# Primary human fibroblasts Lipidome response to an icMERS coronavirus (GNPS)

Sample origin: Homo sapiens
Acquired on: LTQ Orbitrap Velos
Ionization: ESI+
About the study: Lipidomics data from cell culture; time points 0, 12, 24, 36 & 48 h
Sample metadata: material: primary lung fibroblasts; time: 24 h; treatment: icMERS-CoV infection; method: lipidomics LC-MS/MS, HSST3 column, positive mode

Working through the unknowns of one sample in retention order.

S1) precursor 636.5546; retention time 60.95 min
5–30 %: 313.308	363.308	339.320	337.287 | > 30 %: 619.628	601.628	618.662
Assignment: Reads as inorganic or metal-containing ion. A better scan would help confirm this.

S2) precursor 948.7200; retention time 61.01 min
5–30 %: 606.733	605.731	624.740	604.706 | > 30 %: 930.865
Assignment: Ion formula probably C52H100NO13+. The selected precursor is its M+2 isotope peak.

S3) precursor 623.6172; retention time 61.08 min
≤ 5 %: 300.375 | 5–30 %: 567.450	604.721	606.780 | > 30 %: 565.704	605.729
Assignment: Reads as inorganic or metal-containing ion. A better scan would help confirm this.
